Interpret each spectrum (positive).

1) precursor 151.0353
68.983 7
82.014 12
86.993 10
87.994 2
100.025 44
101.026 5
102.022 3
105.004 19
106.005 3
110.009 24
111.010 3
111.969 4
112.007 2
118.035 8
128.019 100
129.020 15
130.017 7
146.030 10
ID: Likely magnesium adduct ion: MgC5H7N2O2+. (p = 0.79). tR 2.0 min.

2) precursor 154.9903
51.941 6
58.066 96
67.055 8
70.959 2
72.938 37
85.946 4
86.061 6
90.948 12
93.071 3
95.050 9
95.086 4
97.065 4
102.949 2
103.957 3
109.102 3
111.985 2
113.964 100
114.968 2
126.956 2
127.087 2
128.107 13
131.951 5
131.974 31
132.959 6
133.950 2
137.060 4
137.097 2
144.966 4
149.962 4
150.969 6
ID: Likely iron adduct ion: FeC4H7N2O+. This scan alone may not settle the call. (p = 0.92). tR 2.0 min.

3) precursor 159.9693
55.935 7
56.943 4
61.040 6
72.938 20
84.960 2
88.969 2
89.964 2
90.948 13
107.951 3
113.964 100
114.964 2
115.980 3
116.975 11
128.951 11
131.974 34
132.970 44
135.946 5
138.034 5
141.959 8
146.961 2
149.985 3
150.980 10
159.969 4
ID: Reads as inorganic or metal-containing ion. (p = 0.80). tR 2.0 min.

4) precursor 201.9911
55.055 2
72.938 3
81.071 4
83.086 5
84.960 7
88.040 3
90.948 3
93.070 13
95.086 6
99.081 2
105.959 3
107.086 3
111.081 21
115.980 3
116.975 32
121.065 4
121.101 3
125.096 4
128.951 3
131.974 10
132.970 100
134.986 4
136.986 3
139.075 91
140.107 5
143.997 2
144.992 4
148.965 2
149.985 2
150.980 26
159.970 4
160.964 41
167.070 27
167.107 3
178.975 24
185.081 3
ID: Likely iron adduct ion: FeC4H8N3O3+. (p = 0.94). tR 2.0 min.

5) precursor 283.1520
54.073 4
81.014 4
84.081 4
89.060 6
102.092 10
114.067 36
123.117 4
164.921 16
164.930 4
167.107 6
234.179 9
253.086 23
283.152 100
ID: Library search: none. Formula: undetermined. By mass alone: 123.117 C9H15+, 114.067 C4H8N3O+, 102.092 C5H12NO+, 89.060 C4H9O2+, 84.081 C5H10N+. Often a marker: 89.060 (polyethylene glycol unit); isomers are possible. tR 2.0 min.

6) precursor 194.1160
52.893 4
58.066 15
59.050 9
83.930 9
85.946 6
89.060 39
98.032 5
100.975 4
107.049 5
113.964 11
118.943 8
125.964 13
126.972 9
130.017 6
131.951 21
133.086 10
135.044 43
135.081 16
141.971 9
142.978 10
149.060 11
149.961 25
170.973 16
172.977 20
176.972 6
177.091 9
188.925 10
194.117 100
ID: Reads as inorganic or metal-containing ion. This scan alone may not settle the call. (p = 0.78). tR 2.0 min.

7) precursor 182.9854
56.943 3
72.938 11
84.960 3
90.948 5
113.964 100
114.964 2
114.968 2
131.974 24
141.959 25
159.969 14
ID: Reads as inorganic or metal-containing ion. (p = 0.80). tR 2.0 min.

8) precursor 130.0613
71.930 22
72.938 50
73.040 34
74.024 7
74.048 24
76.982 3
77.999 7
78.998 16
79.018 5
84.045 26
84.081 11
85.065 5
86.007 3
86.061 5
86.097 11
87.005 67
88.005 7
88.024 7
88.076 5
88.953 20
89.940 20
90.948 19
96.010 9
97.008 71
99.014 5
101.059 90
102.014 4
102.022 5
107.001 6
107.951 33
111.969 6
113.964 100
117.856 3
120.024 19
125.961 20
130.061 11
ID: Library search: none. Formula: undetermined. By mass alone: 86.061 C4H8NO+, 84.045 C4H6NO+, 74.024 C2H4NO2+. Often a marker: 84.045 (glutamate or glutamine fragment); isomers are possible. tR 2.0 min.

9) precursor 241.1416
71.050 2 C4H7O+
95.086 4 C7H11+
95.911 2
102.092 7
107.896 2
123.117 5 C9H15+
132.970 4
136.088 2
137.096 4 C9H13O+
149.096 2 C10H13O+
159.969 5
160.964 7
164.108 3
178.975 3
181.084 30 C8H14NaO3+
182.087 6
241.141 100 C11H22NaO4+ (precursor)
ID: Ion formula probably C11H22NaO4+. This scan alone may not settle the call. (p = 0.80). tR 2.0 min.

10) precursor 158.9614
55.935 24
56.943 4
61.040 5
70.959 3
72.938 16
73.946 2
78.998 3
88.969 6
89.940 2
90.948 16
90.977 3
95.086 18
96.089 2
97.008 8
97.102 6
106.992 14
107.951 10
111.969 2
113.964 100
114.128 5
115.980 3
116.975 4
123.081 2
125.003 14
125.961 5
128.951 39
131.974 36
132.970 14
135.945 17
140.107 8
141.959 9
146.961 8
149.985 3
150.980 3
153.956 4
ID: Reads as inorganic or metal-containing ion. (p = 0.80). tR 2.1 min.

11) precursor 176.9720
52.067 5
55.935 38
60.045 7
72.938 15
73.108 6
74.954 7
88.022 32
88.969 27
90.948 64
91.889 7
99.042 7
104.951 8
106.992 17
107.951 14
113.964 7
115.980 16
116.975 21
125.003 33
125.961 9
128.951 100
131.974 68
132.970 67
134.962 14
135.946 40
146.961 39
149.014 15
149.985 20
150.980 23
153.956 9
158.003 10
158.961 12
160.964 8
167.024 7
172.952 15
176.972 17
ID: Reads as inorganic or metal-containing ion. (p = 0.80). tR 2.1 min.

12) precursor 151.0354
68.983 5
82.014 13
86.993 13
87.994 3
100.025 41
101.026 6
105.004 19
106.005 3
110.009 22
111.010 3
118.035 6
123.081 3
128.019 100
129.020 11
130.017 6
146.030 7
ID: Likely magnesium adduct ion: MgC5H7N2O2+. (p = 0.79). tR 2.1 min.

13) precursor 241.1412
55.036 3
71.050 8 C4H7O+
85.065 3 C5H9O+
91.886 4
91.889 5
95.050 29 C6H7O+
95.086 6 C7H11+
99.045 16 C5H7O2+
102.092 16
107.086 6 C8H11+
109.065 13 C7H9O+
111.081 4 C7H11O+
115.980 4
121.101 10 C9H13+
123.081 15 C8H11O+
123.117 6 C9H15+
129.959 4
131.975 5
132.970 4
135.081 6 C9H11O+
137.096 4 C9H13O+
141.091 7 C8H13O2+
147.970 4
153.091 11 C9H13O2+
159.969 4
160.965 7
163.112 4 C11H15O+
165.091 8
167.107 4 C10H15O2+
172.964 4
205.086 5
205.122 14
207.138 5
223.133 6
225.149 5
241.141 100 C11H22NaO4+ (precursor)
ID: Ion formula probably C11H22NaO4+. This scan alone may not settle the call. (p = 0.80). tR 2.2 min.

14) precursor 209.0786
59.050 8 C3H7O+
71.050 6 C4H7O+
84.960 12
93.070 9 C7H9+
95.050 23 C6H7O+
95.086 8 C7H11+
99.045 35 C5H7O2+
99.081 9 C6H11O+
107.086 6 C8H11+
109.065 11 C7H9O+
109.102 6
111.081 7 C7H11O+
121.102 5
123.081 30 C8H11O+
125.096 5 C8H13O+
131.086 7
133.101 14
135.081 14 C9H11O+
145.101 5
146.030 7
147.025 5
149.060 14 C9H9O2+
149.096 5
149.133 6
151.039 6
151.075 8 C9H11O2+
151.112 22
153.091 13
167.143 10
169.122 9
185.988 6
186.983 5
187.917 6
191.142 5
192.102 8
209.078 100 C9H14NaO4+ (precursor)
ID: Ion C9H14NaO4+, likely [M+Na]+ of C9H14O4; structure open. This scan alone may not settle the call. (p = 0.70). tR 2.2 min.

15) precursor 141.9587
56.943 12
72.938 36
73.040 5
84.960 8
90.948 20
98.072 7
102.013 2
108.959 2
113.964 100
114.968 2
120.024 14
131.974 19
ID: Reads as inorganic or metal-containing ion. (p = 0.80). tR 2.3 min.

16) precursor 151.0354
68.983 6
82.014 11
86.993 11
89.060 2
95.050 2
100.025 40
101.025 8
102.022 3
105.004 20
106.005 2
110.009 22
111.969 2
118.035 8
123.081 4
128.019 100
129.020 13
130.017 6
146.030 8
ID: Likely magnesium adduct ion: MgC5H7N2O2+. (p = 0.79). tR 2.3 min.

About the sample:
Organism listed for the study: Homo sapiens
Mass spectrometer: Q Exactive
Study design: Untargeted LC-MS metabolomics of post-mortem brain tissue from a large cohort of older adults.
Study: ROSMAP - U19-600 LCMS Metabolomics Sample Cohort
Tags: brain
MassIVE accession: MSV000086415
